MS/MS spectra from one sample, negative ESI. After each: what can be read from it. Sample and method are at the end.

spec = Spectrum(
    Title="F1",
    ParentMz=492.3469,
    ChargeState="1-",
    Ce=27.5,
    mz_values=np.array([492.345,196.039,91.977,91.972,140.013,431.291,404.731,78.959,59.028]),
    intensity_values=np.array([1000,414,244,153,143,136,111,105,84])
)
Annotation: Tentative composition C25H51NO6P-. This spectrum alone may not be enough to confirm it. Eluted at 325 s.

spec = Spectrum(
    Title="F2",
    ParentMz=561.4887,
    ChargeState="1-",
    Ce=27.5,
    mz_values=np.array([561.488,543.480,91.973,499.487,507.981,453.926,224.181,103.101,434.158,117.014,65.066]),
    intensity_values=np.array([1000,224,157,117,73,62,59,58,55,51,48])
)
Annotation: Tentative composition C36H65O4-. Eluted at 552 s.

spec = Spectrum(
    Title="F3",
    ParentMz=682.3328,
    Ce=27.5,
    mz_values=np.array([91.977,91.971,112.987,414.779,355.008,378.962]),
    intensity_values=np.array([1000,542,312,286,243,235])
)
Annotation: Tentative composition C32H54NNaO11P-. This ion alone may not settle the call. Much of the strong signal is not assigned to this ion. Eluted at 179 s.

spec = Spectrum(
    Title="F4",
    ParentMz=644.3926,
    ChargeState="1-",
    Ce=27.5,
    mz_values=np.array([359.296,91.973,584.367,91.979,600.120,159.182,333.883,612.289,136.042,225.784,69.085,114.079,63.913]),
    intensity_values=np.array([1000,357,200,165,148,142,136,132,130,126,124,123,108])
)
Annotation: Tentative composition C33H59NO9P-. Much of the strong signal is not assigned to this ion. Eluted at 237 s.

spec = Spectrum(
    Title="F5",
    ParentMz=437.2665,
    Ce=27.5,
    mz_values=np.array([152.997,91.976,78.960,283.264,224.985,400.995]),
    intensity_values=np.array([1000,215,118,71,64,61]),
    ann=["C3H6O5P-","","O3P-","C18H35O2-","",""]
)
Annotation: Tentatively the lipid LPA 18:0 (C21H43O7P, [M-H]-). Eluted at 245 s.

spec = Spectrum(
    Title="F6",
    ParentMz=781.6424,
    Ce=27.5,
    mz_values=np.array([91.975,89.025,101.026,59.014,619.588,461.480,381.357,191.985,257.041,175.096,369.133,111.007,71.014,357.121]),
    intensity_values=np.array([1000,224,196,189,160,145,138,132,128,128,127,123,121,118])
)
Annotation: Probably HexCer 40:2;O2, C46H87NO8, as [M-H]-. The selected precursor is its M+1 isotope peak. Eluted at 833 s.

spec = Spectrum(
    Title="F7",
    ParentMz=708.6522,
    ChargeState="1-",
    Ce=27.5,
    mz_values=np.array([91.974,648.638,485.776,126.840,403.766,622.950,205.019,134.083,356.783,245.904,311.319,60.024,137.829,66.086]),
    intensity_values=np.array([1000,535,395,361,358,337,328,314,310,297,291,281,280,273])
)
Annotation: Tentative composition C44H86NO5-. Much of the strong signal is not assigned to this ion. Eluted at 1080 s.

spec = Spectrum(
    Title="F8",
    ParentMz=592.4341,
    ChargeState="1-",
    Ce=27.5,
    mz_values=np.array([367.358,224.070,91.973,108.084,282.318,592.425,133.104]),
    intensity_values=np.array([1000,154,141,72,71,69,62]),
    ann=["C24H47O2-","C7H15NO5P-","","","C19H40N-","","C10H13-"]
)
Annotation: Tentative composition C31H63NO7P-. Eluted at 451 s.
Candidates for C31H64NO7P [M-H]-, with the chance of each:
CCCCCCCCCCCCCCCCCCCCCCCC(=O)OCC(O)COP(=O)(O)OCCN(C)C 42%
something else 58%

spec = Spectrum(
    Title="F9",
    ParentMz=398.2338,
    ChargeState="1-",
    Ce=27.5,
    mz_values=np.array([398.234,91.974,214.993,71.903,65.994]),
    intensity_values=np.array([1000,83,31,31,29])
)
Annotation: Tentative composition C24H32NO4-. Eluted at 255 s.

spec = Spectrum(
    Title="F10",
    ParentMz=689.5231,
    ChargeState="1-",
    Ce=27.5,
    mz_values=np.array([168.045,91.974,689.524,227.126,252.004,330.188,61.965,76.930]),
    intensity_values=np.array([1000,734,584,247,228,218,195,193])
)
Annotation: Tentative composition C37H74N2O7P-. This ion alone may not settle the call. Eluted at 431 s.

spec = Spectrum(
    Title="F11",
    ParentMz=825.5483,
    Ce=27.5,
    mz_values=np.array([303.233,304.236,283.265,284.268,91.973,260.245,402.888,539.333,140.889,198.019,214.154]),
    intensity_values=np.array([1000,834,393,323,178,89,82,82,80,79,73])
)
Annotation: Probably PS 39:4, C45H80NO10P, as [M-H]-. The selected precursor is its M+1 isotope peak. Eluted at 623 s.

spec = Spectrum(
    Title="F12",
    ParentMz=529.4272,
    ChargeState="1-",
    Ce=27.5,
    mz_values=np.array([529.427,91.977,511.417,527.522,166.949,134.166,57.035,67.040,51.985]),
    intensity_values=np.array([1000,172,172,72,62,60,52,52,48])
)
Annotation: Tentative composition C34H57O4-. Eluted at 379 s.

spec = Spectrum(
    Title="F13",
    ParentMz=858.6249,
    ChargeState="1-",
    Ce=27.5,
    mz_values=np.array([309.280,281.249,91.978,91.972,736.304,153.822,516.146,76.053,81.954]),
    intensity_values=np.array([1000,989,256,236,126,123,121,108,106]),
    ann=["C20H37O2-","C18H33O2-","","","","","","",""]
)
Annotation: Ion C47H89NO10P-, likely [M+HCOO]- of C46H88NO8P; structure open. Likely class: Glycerophospholipids. A better scan would help confirm this. Eluted at 764 s.

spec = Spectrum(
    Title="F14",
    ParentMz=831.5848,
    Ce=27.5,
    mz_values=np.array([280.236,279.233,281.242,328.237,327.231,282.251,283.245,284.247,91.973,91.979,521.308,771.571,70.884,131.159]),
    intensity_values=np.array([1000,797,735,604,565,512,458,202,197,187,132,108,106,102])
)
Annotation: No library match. No confident formula. The spectrum may be mixed. Eluted at 548 s.

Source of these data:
Species: Mus musculus
Acquired on: Thermo Q Exactive Orbitrap
Material: blood plasma
Treatment: vehicle
Medium: high-fat diet
Sample metadata: chromatography: Reversed phase; Thermo Acclaim C30 (150 x 2.1mm,3um); diet: HFD; sample source: Plasma
Dataset: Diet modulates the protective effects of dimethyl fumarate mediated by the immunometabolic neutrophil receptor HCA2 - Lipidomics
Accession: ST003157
